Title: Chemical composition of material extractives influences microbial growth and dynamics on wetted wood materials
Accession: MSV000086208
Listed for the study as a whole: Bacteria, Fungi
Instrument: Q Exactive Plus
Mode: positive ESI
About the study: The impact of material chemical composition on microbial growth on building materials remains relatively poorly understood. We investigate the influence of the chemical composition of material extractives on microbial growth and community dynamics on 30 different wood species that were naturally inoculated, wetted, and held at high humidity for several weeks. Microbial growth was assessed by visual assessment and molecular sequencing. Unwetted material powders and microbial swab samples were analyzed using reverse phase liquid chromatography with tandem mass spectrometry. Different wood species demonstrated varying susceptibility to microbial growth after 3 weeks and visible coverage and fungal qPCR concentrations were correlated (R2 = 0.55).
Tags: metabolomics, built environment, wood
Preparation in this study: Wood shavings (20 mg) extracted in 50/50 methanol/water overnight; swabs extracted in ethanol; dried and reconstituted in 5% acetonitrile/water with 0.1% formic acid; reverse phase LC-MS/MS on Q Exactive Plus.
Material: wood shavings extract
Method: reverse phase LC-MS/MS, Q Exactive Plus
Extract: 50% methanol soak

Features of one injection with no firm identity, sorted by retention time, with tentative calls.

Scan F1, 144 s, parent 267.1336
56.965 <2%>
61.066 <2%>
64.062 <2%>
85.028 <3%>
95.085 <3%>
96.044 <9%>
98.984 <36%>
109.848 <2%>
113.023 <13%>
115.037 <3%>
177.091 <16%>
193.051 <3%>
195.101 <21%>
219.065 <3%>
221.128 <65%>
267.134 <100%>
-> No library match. No formula scored well. Losses from the precursor: CH2O2 to 221.128. Fragments with one fitting formula: 113.023 C5H5O3+, 85.028 C4H5O2+.

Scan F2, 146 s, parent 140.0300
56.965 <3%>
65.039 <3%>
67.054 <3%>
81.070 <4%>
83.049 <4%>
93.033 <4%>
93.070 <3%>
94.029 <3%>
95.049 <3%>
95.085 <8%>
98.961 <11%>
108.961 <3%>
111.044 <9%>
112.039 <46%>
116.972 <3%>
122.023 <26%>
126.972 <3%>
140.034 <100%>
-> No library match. No formula scored well. Fragments with one fitting formula: 67.054 C5H7+, 65.039 C5H5+.

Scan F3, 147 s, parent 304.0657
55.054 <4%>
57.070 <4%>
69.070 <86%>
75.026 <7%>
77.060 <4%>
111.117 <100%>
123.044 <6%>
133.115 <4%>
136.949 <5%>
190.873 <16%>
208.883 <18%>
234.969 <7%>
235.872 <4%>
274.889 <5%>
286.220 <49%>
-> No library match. No formula scored well. Fragments with one fitting formula: 69.070 C5H9+.

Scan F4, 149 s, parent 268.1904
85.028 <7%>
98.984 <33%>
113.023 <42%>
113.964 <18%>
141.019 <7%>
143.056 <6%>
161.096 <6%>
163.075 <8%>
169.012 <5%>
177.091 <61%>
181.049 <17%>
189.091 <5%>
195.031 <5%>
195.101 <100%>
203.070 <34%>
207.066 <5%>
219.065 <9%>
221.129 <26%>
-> Ion formula C15H26NO3+; adduct and structure open. Much of the strong signal is not assigned to this ion.

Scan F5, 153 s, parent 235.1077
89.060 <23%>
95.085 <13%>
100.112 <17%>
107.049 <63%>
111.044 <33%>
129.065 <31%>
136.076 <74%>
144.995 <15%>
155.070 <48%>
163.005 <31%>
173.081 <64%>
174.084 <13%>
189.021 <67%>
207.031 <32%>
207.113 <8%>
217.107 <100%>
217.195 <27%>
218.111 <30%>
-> Ion C12H15N2O3+, likely [M+H]+ of C12H14N2O3; structure open.

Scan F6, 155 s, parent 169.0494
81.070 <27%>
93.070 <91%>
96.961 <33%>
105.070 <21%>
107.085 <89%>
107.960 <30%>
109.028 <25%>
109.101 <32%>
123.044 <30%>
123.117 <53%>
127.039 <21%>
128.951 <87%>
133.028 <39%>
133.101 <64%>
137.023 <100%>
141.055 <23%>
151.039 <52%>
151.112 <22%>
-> Ion C8H9O4+, likely [M+H]+ of C8H8O4; structure open.

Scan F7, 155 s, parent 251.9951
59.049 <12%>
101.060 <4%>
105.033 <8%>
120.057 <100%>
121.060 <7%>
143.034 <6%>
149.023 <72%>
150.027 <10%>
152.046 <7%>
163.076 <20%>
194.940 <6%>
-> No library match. No formula scored well.

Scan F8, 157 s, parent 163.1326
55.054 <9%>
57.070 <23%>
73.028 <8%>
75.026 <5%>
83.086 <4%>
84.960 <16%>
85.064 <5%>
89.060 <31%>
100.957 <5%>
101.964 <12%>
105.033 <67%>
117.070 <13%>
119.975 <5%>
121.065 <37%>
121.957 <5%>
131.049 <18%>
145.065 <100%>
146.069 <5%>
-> Ion C8H19O3+, likely [M+H]+ of C8H18O3; structure open. Much of the strong signal is not assigned to this ion.

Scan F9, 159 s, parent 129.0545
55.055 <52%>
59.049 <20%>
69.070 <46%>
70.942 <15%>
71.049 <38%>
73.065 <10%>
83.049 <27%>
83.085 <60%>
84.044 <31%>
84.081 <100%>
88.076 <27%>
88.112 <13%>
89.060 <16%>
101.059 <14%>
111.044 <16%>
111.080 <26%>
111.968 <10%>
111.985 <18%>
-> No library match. No formula scored well. Losses from the precursor: H2O to 111.044, CO to 101.059, CH2O2 to 83.049, C2H2O3 to 55.055. Fragments with one fitting formula: 84.044 C4H6NO+, 69.070 C5H9+, 55.055 C4H7+. Often a marker: 84.044 (glutamate or glutamine fragment); isomers are possible.

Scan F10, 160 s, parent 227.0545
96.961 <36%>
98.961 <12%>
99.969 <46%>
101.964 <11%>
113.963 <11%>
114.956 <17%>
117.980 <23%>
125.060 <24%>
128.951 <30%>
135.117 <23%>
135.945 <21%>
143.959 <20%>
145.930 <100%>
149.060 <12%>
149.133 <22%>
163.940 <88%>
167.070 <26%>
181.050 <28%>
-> Ion C10H11O6+, likely [M+H]+ of C10H10O6; structure open. Much of the strong signal is not assigned to this ion.

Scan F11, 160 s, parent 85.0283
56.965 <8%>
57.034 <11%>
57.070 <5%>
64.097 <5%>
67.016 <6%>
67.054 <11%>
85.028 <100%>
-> Ion C4H5O2+, likely [M+H]+ of C4H4O2; structure open.

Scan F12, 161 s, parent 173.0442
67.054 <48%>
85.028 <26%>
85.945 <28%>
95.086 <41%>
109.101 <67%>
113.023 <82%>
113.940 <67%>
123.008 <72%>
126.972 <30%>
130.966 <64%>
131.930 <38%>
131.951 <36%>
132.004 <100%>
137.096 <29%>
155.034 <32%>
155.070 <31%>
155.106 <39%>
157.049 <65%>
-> Tentative composition C7H9O5+. Another ion of the same compound would help confirm this. Much of the strong signal is not assigned to this ion.

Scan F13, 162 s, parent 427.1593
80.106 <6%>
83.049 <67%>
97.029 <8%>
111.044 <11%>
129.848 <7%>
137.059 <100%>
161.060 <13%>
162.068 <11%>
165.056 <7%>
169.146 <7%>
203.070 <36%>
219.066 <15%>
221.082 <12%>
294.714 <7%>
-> Tentative composition C20H27O10+.

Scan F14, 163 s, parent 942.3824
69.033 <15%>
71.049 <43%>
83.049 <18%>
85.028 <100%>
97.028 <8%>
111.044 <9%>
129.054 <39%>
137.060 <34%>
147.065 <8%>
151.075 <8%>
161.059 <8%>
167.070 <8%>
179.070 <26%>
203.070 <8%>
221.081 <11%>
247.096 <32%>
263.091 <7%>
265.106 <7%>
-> Likely Verbasoside, CC1OC(OC2C(O)C(CO)OC(OCCc3ccc(O)c(O)c3)C2O)C(O)C(O)C1O or a close isomer (C20H30O12, [2M+NH4]+). Another ion of the same compound would help confirm this.

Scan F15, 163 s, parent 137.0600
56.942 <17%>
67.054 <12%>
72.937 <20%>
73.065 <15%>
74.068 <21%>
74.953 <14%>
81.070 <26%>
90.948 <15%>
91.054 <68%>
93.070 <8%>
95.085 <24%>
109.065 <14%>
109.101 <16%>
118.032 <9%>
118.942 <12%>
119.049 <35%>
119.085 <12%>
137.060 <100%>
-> Ion C8H9O2+, likely [M+H]+ of C8H8O2; structure open.

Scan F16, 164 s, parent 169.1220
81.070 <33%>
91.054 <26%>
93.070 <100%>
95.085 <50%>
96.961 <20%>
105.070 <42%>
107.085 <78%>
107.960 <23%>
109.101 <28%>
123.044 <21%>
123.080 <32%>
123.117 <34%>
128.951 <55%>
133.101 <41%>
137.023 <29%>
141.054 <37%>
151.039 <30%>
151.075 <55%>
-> Ion C10H17O2+, likely [M+H]+ of C10H16O2; structure open.

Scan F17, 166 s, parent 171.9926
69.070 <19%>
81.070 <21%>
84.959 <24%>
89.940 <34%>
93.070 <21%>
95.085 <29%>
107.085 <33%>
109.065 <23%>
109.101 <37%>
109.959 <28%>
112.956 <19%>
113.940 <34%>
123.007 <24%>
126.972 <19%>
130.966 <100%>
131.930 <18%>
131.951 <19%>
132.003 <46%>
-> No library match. No formula scored well. Losses from the precursor: CH3NO to 126.972.

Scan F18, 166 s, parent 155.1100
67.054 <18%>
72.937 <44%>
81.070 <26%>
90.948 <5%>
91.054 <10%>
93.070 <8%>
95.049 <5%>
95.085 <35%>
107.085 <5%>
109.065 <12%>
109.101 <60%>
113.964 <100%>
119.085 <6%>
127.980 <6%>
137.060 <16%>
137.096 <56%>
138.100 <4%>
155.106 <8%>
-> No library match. No formula scored well.

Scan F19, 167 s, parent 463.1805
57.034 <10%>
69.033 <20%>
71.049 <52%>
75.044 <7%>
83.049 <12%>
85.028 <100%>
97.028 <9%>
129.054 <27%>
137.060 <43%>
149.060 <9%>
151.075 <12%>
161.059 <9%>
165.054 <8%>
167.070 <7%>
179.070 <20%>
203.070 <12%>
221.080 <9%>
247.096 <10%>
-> Likely Forsythoside E, CC1OC(OCC2OC(OCCc3ccc(O)c(O)c3)C(O)C(O)C2O)C(O)C(O)C1O or a close isomer (C20H30O12, [M+H]+).

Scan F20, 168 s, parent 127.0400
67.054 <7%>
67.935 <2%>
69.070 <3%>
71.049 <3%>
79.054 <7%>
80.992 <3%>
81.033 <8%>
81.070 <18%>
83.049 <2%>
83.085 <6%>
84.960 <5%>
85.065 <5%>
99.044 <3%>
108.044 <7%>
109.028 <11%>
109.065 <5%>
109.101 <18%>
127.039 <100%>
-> Tentative composition C6H7O3+.

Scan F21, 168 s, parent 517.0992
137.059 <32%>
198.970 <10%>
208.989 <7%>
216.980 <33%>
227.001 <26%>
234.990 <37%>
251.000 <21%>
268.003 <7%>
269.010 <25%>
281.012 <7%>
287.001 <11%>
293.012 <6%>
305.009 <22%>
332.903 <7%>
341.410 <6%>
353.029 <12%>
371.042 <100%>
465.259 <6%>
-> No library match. Tentative formulas, best first: C21H25O13S+ 0.51. The first would be C21H24O13S as [M+H]+. Losses from the precursor: C6H10O4 to 371.042.

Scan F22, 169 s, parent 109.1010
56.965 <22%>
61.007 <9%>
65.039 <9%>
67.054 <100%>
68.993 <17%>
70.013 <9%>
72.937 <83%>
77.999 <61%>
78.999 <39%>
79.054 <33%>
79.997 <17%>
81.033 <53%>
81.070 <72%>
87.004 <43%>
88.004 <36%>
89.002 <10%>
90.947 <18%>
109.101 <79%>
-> Tentative composition C8H13+.

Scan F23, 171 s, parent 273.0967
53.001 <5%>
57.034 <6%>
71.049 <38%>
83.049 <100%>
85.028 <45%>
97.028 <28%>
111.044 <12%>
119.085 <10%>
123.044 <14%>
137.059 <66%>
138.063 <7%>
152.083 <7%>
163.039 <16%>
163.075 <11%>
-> Tentative composition C12H17O7+.

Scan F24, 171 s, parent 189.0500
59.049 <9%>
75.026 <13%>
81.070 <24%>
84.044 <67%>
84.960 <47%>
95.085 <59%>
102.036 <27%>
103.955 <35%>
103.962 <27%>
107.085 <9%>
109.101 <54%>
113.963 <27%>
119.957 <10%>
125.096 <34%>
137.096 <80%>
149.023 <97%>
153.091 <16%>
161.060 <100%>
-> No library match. No formula scored well. Fragments with one fitting formula: 84.044 C4H6NO+, 81.070 C6H9+, 59.049 C3H7O+. Often a marker: 84.044 (glutamate or glutamine fragment); isomers are possible.

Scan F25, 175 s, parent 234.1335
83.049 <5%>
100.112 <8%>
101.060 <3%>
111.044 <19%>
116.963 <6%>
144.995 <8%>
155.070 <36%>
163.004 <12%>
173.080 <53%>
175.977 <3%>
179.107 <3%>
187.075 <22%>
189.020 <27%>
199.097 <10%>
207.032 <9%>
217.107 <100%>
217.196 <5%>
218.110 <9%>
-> Tentatively Lactone G (AA-DEG), O=C1CCCCC(=O)OCCOCCO1 (C10H16O5, [M+NH4]+).
Chance of each structure for C10H16O5 [M+NH4]+: 52% Lactone G (AA-DEG), O=C1CCCCC(=O)OCCOCCO1; 48% not listed
